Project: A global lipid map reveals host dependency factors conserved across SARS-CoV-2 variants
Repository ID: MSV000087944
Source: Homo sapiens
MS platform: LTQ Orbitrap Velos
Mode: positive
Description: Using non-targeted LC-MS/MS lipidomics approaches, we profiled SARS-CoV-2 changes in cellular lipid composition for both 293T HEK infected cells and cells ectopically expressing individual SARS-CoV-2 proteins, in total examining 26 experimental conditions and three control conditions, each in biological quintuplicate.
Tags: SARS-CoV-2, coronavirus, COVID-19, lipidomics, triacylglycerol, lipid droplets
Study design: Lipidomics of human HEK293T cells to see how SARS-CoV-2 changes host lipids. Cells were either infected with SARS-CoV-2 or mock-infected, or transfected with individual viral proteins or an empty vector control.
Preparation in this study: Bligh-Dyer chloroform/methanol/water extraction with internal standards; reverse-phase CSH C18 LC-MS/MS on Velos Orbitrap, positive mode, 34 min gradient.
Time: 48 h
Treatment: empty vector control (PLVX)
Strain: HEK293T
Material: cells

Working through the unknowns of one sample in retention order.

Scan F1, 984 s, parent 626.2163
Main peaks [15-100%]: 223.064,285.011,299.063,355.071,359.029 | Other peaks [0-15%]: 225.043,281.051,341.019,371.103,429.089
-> Likely siloxane background ion. (p = 0.95)

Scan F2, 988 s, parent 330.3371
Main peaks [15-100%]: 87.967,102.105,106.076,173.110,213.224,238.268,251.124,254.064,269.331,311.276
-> Best ion formula, uncertain: C20H44NO2+. Some main peaks are unassigned, so the spectrum may be mixed.

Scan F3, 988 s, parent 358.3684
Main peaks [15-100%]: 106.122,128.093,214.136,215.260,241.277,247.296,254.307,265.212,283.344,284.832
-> Best ion formula, uncertain: C22H48NO2+. Some main peaks are unassigned, so the spectrum may be mixed.

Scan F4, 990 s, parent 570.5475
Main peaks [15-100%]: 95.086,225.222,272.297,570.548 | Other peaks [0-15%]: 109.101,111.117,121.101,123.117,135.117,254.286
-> Best ion formula, uncertain: C35H72NO4+. This scan alone may not settle the call. (p = 0.69).
Fragment ions: 95.086 C7H11+; 109.101 C8H13+; 111.117 C8H15+; 121.101 C9H13+; 123.117 C9H15+; 135.117 C10H15+; 225.222 C15H29O+; 570.548 precursor

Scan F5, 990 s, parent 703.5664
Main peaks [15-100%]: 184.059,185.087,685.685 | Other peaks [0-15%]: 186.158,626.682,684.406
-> Best ion formula, uncertain: C47H75O4+. This scan alone may not settle the call. Some main peaks are unassigned, so the spectrum may be mixed.

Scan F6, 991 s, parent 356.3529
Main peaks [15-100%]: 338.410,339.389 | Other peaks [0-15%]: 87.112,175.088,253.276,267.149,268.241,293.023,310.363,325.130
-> Best ion formula, uncertain: C22H46NO2+. Some main peaks are unassigned, so the spectrum may be mixed.

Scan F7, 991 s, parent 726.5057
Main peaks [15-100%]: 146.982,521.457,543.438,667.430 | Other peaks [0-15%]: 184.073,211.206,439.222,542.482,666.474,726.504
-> Ion C38H74NNaO8P+, likely [M+Na]+ of C38H74NO8P; structure open. (p = 0.87).
Fragment ions: 146.982 C2H5NaO4P+; 543.438 C33H60NaO4+; 667.430 C35H65NaO8P+ loss of C3H9N; 726.504 precursor

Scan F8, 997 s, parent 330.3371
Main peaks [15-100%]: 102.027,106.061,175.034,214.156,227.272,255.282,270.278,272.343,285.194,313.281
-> Best ion formula, uncertain: C20H44NO2+. Some main peaks are unassigned, so the spectrum may be mixed.

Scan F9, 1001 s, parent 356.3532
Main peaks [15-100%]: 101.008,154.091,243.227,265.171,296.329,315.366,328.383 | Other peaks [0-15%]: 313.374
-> Best ion formula, uncertain: C22H46NO2+. Some main peaks are unassigned, so the spectrum may be mixed.

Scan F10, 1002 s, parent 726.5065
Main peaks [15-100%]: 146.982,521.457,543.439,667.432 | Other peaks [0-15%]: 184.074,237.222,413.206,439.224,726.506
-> Ion C38H74NNaO8P+, likely [M+Na]+ of C38H74NO8P; structure open. Class: Glycerophospholipids. (p = 0.87).
Fragment ions: 146.982 C2H5NaO4P+; 521.457 C33H61O4+; 543.439 C33H60NaO4+; 667.432 C35H65NaO8P+ loss of C3H9N; 726.506 precursor

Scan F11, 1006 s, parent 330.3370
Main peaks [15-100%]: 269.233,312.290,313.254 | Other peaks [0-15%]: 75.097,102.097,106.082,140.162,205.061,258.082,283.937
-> Best ion formula, uncertain: C20H44NO2+. Some main peaks are unassigned, so the spectrum may be mixed.

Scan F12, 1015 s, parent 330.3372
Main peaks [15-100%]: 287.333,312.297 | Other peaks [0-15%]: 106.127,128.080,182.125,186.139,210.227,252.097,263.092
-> Best ion formula, uncertain: C20H44NO2+. Some main peaks are unassigned, so the spectrum may be mixed.

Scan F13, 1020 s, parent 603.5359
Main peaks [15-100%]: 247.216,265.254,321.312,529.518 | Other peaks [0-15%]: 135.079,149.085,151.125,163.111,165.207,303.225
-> Best ion formula, uncertain: C39H71O4+. (p = 0.82).
Fragment ions: 163.111 C11H15O+; 265.254 C18H33O+

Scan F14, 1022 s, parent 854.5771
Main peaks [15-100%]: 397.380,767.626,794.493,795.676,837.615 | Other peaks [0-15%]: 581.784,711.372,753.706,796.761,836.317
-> Best ion formula, uncertain: C43H85NO13P+. This scan alone may not settle the call.

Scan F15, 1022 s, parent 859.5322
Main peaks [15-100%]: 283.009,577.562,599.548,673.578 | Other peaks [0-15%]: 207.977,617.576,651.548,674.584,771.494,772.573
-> Likely the lipid PI 34:1 (C43H81O13P, [M+Na]+). This scan alone may not settle the call. (p = 0.75).
Fragment ions: 283.009 C11H7O9+; 673.578 C41H78NaO5+

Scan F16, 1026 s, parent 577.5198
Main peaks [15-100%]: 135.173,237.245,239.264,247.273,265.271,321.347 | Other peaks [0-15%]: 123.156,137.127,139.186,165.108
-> Ion formula C37H69O4+; adduct and structure open. This scan alone may not settle the call. Some main peaks are unassigned, so the spectrum may be mixed.

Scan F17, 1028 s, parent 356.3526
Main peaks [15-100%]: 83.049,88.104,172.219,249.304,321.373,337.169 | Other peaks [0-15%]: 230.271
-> Ion formula C22H46NO2+; adduct and structure open.

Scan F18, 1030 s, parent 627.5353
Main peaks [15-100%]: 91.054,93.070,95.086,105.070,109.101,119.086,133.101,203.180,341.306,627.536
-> Best ion formula, uncertain: C41H71O4+.
Fragment ions: 91.054 C7H7+; 93.070 C7H9+; 95.086 C7H11+; 105.070 C8H9+; 109.101 C8H13+; 119.086 C9H11+; 133.101 C10H13+; 203.180 C15H23+; 341.306 C21H41O3+; 627.536 precursor

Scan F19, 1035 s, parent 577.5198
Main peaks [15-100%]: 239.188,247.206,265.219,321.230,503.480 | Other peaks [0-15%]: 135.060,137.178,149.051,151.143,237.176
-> Best ion formula, uncertain: C37H69O4+. Some main peaks are unassigned, so the spectrum may be mixed.

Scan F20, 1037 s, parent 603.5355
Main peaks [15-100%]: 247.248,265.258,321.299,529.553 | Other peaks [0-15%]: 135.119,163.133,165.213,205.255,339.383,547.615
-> Ion formula C39H71O4+; adduct and structure open. Some main peaks are unassigned, so the spectrum may be mixed.

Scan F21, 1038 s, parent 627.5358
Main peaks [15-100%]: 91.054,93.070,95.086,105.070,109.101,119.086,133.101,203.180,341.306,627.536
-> Best ion formula, uncertain: C41H71O4+.
Fragment ions: 91.054 C7H7+; 93.070 C7H9+; 95.086 C7H11+; 105.070 C8H9+; 109.101 C8H13+; 119.086 C9H11+; 133.101 C10H13+; 203.180 C15H23+; 341.306 C21H41O3+; 627.536 precursor

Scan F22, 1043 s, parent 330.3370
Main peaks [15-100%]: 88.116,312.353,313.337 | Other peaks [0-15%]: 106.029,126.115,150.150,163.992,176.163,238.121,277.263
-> Best ion formula, uncertain: C20H44NO2+. Some main peaks are unassigned, so the spectrum may be mixed.

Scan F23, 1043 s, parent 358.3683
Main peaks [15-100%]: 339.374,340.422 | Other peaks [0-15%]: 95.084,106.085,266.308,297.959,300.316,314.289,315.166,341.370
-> Best ion formula, uncertain: C22H48NO2+.

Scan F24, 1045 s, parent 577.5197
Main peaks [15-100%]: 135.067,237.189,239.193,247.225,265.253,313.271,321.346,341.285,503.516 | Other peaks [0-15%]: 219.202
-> Best ion formula, uncertain: C37H69O4+. Some main peaks are unassigned, so the spectrum may be mixed.

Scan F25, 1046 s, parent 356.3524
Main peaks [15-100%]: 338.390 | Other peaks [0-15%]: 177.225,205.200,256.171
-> Ion formula C22H46NO2+; adduct and structure open. Some main peaks are unassigned, so the spectrum may be mixed.

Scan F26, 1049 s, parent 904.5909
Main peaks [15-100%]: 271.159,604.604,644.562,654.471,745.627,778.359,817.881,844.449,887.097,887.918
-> Best ion formula, uncertain: C47H87NO13P+. Some main peaks are unassigned, so the spectrum may be mixed.

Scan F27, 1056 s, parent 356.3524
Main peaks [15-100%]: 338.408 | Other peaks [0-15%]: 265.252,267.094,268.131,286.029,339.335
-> Ion formula C22H46NO2+; adduct and structure open. Some main peaks are unassigned, so the spectrum may be mixed.

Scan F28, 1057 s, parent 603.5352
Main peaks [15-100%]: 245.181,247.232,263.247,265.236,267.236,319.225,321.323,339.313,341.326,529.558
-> Best ion formula, uncertain: C39H71O4+. This scan alone may not settle the call. Some main peaks are unassigned, so the spectrum may be mixed.

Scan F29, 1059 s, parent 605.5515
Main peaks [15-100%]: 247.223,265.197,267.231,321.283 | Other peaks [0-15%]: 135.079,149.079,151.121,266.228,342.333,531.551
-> Ion formula C39H73O4+; adduct and structure open. This scan alone may not settle the call.

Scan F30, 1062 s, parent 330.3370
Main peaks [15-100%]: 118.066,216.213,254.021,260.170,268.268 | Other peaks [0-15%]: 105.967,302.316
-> Best ion formula, uncertain: C20H44NO2+. Some main peaks are unassigned, so the spectrum may be mixed.

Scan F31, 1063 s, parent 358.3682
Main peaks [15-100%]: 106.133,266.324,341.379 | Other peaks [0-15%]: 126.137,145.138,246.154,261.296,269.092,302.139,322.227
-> Best ion formula, uncertain: C22H48NO2+.

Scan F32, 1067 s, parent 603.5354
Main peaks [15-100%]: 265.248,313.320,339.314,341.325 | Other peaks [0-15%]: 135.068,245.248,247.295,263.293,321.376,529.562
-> Best ion formula, uncertain: C39H71O4+. Some main peaks are unassigned, so the spectrum may be mixed.

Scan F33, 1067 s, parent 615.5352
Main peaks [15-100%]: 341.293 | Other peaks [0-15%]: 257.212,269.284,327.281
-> Best ion formula, uncertain: C40H71O4+. This scan alone may not settle the call. Some main peaks are unassigned, so the spectrum may be mixed.

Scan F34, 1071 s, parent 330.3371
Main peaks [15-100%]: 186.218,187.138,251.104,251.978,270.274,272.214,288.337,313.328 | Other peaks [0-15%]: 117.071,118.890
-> Best ion formula, uncertain: C20H44NO2+. Some main peaks are unassigned, so the spectrum may be mixed.
